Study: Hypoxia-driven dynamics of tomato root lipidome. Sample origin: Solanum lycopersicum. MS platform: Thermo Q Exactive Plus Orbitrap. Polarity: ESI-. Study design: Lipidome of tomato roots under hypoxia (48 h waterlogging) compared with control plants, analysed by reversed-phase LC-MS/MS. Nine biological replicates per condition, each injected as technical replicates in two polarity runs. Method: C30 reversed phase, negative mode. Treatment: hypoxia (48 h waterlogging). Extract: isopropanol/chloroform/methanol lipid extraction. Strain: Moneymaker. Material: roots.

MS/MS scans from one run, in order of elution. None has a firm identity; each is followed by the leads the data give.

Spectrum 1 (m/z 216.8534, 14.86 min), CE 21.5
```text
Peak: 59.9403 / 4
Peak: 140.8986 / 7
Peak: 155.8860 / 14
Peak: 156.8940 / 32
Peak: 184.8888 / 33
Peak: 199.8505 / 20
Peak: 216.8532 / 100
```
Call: Likely inorganic or metal-containing ion. The spectrum may be mixed.

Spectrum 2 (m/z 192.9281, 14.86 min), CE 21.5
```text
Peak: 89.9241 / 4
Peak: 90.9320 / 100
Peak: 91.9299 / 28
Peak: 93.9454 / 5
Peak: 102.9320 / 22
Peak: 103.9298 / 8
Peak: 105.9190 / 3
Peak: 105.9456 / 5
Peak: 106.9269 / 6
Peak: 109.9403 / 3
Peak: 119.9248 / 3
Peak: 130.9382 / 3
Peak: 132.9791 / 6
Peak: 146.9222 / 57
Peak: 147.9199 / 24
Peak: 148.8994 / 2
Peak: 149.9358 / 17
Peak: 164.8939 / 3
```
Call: Likely inorganic or metal-containing ion.

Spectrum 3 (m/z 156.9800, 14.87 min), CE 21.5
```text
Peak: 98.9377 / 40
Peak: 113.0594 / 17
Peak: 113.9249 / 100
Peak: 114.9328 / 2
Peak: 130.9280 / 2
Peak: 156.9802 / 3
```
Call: Likely inorganic or metal-containing ion.

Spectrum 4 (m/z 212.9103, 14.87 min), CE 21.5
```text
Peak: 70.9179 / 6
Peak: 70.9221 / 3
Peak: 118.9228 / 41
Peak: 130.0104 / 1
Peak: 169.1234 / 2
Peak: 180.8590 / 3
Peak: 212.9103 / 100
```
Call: Likely inorganic or metal-containing ion. A better scan would help confirm this.

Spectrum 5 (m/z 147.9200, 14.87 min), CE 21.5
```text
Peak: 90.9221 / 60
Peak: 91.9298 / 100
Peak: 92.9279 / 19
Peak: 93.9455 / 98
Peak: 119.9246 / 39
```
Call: Likely inorganic or metal-containing ion.

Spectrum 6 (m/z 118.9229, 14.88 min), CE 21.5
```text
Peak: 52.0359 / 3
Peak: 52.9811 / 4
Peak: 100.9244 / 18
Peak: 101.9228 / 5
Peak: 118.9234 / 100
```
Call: Likely inorganic or metal-containing ion. The spectrum may be mixed.

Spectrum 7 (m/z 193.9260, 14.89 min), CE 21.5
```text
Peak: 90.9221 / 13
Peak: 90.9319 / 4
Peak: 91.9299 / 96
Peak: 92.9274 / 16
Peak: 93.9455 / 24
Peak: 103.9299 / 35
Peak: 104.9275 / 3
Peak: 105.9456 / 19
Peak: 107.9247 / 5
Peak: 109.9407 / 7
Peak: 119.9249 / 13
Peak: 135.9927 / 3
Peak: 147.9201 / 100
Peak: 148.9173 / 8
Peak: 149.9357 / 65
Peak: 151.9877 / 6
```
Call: Likely inorganic or metal-containing ion.

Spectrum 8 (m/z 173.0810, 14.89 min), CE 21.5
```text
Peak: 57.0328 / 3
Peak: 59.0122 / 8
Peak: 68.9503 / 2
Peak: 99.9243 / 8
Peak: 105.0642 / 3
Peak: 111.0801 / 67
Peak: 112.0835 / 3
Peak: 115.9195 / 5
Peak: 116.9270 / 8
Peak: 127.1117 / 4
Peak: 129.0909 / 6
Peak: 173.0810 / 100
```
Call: Likely inorganic or metal-containing ion. A better scan would help confirm this.

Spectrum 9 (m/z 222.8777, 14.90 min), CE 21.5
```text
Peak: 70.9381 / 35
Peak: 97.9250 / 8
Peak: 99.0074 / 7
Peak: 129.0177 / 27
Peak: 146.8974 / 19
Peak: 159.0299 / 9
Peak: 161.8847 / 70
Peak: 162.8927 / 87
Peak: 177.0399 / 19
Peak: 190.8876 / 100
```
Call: Likely inorganic or metal-containing ion.

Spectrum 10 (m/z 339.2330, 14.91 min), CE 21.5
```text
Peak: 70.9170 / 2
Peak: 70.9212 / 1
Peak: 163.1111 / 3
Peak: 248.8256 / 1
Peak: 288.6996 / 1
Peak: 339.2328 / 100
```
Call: Composition C23H31O2-; not identified further. A better scan would help confirm this.

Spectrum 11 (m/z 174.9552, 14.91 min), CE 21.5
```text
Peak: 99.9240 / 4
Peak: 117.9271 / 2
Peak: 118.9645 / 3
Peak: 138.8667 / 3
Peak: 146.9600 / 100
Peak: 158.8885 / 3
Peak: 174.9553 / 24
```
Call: Likely inorganic or metal-containing ion. A better scan would help confirm this.

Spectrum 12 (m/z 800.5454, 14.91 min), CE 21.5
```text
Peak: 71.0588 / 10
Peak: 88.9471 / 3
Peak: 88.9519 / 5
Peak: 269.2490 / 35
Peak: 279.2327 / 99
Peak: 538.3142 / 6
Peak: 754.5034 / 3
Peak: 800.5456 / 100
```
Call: Peaks explained: 538.3142 C25H49NO9P-, 279.2327 C18H31O2-, 269.2490 C17H33O2-. Likely the lipid PS 37:2 (C43H80NO10P, [M-H]-).

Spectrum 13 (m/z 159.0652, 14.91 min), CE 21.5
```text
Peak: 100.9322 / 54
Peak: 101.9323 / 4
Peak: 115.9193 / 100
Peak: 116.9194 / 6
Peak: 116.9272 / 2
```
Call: Likely inorganic or metal-containing ion. The spectrum may be mixed.

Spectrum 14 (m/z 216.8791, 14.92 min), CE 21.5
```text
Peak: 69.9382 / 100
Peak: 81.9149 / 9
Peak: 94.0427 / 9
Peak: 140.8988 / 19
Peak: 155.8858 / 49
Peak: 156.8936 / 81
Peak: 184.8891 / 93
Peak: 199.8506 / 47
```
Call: Likely inorganic or metal-containing ion.

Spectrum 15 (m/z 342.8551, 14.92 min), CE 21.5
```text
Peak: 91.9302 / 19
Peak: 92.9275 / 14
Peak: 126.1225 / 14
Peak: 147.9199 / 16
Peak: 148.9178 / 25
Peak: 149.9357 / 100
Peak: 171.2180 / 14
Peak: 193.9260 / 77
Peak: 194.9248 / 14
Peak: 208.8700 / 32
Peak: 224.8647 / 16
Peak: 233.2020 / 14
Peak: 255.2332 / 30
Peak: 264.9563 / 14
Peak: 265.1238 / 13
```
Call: Likely inorganic or metal-containing ion.

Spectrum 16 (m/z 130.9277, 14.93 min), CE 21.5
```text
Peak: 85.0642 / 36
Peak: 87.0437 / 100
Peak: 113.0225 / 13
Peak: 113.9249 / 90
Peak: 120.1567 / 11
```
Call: Likely inorganic or metal-containing ion. A better scan would help confirm this. The spectrum may be mixed.

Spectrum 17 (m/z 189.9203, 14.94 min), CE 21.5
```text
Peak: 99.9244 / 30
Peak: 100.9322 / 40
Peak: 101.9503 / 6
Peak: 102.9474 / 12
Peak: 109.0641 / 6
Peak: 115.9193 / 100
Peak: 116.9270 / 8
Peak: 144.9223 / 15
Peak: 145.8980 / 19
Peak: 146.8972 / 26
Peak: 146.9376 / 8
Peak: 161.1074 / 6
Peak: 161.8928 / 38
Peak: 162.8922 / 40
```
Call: Likely inorganic or metal-containing ion.

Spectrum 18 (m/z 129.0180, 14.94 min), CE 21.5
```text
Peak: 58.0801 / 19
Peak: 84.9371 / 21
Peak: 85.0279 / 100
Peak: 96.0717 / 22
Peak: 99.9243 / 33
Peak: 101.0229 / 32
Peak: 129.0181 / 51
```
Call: Losses from the precursor: CO to 101.0229, CO2 to 85.0279. Formula: undetermined. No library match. The spectrum may be mixed.

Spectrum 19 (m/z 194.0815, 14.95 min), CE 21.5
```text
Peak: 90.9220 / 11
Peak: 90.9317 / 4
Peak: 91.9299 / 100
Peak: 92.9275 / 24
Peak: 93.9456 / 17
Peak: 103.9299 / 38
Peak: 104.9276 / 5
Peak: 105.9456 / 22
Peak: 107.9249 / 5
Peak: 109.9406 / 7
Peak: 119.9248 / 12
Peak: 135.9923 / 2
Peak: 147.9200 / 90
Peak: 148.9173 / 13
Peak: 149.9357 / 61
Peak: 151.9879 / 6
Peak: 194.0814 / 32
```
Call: Likely inorganic or metal-containing ion. The spectrum may be mixed.
